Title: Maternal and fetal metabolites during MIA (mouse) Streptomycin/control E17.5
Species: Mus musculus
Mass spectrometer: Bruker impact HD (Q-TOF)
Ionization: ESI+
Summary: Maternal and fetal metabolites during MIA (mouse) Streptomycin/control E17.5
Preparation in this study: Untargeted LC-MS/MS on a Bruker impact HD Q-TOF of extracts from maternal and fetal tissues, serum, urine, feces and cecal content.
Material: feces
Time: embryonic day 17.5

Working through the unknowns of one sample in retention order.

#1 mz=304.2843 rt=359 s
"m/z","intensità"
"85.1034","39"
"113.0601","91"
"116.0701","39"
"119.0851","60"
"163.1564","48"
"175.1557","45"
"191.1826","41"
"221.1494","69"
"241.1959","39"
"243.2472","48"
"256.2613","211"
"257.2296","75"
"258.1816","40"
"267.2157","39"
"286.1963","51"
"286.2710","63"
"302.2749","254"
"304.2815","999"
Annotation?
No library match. No confident formula.

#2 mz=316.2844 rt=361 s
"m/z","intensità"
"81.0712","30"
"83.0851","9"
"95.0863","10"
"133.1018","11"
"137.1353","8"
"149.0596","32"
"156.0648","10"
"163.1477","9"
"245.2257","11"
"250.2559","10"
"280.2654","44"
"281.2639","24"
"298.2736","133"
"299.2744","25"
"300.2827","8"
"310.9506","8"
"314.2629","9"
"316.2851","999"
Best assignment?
Likely formula C18H37NO3 ([M+H]+, ion C18H38NO3+).

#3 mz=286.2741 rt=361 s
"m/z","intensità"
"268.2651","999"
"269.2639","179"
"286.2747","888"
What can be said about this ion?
Composition C17H36NO2+; not identified further. A better scan would help confirm this.

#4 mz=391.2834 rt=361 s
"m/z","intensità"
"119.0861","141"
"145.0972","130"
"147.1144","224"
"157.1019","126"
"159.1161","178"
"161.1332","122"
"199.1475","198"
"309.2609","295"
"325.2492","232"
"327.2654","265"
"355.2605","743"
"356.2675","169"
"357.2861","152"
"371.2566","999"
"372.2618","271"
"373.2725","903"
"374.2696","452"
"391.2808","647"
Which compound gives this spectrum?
Composition C24H39O4+; not identified further.

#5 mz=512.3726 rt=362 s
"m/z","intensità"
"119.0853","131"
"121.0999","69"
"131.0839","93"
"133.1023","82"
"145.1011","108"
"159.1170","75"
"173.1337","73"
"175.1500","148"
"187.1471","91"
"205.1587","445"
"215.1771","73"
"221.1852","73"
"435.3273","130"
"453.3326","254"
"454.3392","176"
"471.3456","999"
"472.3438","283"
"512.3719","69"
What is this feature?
Tentative composition C32H50NO4+. This ion alone may not settle the call.
Peak assignments: 119.0853 = C9H11+ | 121.0999 = C9H13+ | 145.1011 = C11H13+ | 159.1170 = C12H15+ | 187.1471 = C14H19+ | 205.1587 = C14H21O+ | 471.3456 = C30H47O4+ (loss of C2H3N) | 512.3719 = precursor

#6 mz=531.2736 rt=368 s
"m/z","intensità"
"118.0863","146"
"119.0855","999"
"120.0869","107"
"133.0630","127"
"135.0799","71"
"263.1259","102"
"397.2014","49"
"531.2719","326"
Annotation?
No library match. No confident formula. By mass alone: 135.0799 C9H11O+, 119.0855 C9H11+, 118.0863 C5H12NO2+.

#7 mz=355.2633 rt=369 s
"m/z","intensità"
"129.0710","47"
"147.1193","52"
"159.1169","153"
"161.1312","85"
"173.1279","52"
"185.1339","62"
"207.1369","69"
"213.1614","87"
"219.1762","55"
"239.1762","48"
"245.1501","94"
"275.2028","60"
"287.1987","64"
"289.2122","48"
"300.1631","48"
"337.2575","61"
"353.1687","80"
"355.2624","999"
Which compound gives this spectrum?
Tentative composition C24H35O2+. A better scan would help confirm this.

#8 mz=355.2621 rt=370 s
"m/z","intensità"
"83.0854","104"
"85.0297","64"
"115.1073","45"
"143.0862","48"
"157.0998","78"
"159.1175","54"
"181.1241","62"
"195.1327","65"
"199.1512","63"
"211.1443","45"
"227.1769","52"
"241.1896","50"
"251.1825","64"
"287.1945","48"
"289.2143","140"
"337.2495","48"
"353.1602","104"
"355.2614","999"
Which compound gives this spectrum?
Tentative composition C24H35O2+.

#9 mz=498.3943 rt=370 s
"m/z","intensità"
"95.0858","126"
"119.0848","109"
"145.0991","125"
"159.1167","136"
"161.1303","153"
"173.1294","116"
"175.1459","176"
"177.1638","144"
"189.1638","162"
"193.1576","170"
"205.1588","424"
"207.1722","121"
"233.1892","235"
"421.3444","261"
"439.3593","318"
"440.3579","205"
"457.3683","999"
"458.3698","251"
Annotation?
Tentative composition C32H52NO3+.

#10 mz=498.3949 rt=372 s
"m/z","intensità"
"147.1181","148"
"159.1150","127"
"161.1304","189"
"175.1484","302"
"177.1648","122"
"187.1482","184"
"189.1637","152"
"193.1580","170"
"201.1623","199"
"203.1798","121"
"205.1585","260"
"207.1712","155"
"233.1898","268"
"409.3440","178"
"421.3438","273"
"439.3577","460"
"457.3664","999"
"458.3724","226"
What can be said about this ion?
Tentative composition C32H52NO3+.
Peak assignments: 175.1484 = C13H19+ | 187.1482 = C14H19+ | 189.1637 = C14H21+ | 193.1580 = C13H21O+ | 201.1623 = C15H21+ | 203.1798 = C15H23+ | 205.1585 = C14H21O+ | 233.1898 = C16H25O+ | 409.3440 = C29H45O+ (loss of C3H7NO2) | 421.3438 = C30H45O+ (loss of C2H7NO2) | 457.3664 = C30H49O3+ (loss of C2H3N)

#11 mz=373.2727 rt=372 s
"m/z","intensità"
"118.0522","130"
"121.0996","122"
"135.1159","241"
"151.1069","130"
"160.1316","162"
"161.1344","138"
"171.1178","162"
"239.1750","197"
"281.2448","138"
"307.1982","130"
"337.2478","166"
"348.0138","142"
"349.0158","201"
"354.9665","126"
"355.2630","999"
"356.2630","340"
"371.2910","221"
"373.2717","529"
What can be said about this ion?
Composition C24H37O3+; not identified further.

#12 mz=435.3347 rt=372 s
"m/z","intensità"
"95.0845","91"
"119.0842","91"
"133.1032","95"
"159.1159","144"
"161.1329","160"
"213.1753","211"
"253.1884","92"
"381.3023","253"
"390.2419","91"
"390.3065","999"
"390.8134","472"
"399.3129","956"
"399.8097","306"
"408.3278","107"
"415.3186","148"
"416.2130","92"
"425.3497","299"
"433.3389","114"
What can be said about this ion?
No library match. No confident formula. Mass differences fit 2 H2O to 399.3129, 3 H2O to 381.3023. By mass alone: 159.1159 C12H15+.

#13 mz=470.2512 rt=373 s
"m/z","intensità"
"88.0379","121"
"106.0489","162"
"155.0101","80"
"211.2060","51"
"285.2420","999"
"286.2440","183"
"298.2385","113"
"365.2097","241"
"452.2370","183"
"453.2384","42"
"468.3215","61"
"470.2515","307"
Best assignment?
Tentatively the lipid LPS 14:0 (C20H40NO9P, [M+H]+). A better scan would help confirm this.
Peak assignments: 106.0489 = C3H8NO3+ | 155.0101 = C3H8O5P+ | 211.2060 = C14H27O+ | 285.2420 = C17H33O3+ | 470.2515 = precursor

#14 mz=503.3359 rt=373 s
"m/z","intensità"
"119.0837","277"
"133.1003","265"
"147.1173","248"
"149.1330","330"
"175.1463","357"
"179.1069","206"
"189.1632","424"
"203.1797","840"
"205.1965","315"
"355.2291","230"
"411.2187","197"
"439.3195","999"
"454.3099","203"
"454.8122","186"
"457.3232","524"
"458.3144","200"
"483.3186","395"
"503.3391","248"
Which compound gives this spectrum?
Composition C30H47O6+; not identified further.

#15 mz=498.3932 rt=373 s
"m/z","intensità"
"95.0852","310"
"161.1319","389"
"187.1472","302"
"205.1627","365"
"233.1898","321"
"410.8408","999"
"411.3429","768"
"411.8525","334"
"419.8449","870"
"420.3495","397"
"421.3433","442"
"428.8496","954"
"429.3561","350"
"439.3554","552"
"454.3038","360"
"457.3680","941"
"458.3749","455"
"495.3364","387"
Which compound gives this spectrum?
Tentative composition C32H52NO3+. A better scan would help confirm this.

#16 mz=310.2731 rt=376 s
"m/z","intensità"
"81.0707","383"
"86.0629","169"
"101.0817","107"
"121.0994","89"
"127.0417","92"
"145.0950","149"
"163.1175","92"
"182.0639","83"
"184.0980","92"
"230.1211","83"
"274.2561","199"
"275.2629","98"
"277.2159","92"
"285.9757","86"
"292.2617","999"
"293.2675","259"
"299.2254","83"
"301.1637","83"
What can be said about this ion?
Composition C19H36NO2+; not identified further.

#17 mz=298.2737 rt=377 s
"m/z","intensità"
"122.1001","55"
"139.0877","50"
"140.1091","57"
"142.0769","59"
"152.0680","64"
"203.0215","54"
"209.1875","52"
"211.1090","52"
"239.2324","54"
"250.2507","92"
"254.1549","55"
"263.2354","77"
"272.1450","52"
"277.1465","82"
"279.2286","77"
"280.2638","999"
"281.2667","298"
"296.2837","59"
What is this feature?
Likely formula C18H35NO2 ([M+H]+, ion C18H36NO2+).
Peak assignments: 263.2354 = C18H31O+ (loss of H2O + NH3) | 280.2638 = C18H34NO+ (loss of H2O)

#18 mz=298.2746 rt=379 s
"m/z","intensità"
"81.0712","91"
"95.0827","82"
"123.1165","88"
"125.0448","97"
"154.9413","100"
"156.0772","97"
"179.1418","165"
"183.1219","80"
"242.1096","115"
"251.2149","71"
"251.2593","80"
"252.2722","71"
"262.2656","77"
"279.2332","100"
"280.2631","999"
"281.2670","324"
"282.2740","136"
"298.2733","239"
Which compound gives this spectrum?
Tentative composition C18H36NO2+.
Peak assignments: 123.1165 = C9H15+ | 280.2631 = C18H34NO+ (loss of H2O) | 298.2733 = precursor

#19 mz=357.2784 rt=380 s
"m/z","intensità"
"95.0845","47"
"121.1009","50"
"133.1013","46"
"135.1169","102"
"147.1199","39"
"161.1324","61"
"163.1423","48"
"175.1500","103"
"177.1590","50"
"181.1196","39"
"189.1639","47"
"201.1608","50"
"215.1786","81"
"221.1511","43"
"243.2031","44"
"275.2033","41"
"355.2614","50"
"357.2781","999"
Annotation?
Composition C24H37O2+; not identified further.

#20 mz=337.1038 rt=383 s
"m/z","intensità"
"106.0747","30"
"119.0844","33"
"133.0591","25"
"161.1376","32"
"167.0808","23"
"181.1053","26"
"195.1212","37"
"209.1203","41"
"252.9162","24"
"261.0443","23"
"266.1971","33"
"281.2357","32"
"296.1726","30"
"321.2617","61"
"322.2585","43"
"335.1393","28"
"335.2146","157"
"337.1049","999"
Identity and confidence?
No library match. No confident formula. By mass alone: 167.0808 C8H11N2O2+.

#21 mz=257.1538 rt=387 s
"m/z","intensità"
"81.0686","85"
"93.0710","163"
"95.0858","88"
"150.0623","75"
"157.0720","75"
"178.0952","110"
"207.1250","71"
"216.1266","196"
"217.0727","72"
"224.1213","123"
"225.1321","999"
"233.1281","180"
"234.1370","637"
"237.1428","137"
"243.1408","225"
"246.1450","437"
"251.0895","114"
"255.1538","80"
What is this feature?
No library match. No confident formula. By mass alone: 95.0858 C7H11+.

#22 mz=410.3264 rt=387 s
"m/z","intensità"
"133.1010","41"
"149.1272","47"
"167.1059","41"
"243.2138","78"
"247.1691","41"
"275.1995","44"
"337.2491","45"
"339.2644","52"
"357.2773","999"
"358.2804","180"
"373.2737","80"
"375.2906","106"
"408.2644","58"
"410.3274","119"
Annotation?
[M+NH4]+ of C24H40O4; probably ChenoDeoxyCholic acid, CC(CCC(=O)O)C1CCC2C3C(O)CC4CC(O)CCC4(C)C3CCC12C or a near isomer. Class: Steroids and steroid derivatives. A better scan would help confirm this.
Candidates for C24H40O4 [M+NH4]+, with the chance of each: 0.30 Deoxycholic acid, CC(CCC(=O)O)C1CCC2C3CCC4CC(O)CCC4(C)C3CC(O)C12C | 0.08 ChenoDeoxyCholic acid, CC(CCC(=O)O)C1CCC2C3C(O)CC4CC(O)CCC4(C)C3CCC12C | 0.08 Hyodeoxycholic acid, CC(CCC(=O)O)C1CCC2C3CC(O)C4CC(O)CCC4(C)C3CCC12C | 0.04 CC(CCC(=O)O)C1CCC2C3CCC4CC(O)CCC4(C)C3C(O)CC12C | 0.50 not listed
Peak assignments: 133.1010 = C10H13+ | 167.1059 = C10H15O2+ | 357.2773 = C24H37O2+ (loss of 2 H2O + NH3) | 410.3274 = precursor

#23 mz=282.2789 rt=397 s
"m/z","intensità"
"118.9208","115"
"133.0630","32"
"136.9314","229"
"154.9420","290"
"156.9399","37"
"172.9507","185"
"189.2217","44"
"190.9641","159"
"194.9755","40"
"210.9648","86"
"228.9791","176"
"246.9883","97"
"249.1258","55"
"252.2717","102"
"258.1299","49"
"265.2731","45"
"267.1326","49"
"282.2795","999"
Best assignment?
Tentative composition C18H36NO+. A better scan would help confirm this. Much of the strong signal is not assigned to this ion.

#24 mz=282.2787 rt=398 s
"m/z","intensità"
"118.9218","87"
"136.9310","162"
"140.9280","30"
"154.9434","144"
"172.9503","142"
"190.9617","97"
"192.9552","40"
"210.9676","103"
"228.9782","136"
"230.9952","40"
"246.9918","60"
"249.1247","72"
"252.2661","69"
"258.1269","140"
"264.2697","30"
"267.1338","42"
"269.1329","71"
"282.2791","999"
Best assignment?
Tentative composition C18H36NO+. A better scan would help confirm this.

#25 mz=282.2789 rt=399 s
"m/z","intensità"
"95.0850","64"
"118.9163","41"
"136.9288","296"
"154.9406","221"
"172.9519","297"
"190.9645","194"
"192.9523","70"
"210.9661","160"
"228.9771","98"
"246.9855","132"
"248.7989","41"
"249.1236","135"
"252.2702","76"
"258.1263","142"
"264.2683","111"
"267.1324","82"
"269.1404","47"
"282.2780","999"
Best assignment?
Tentative composition C18H36NO+. A better scan would help confirm this. Much of the strong signal is not assigned to this ion.
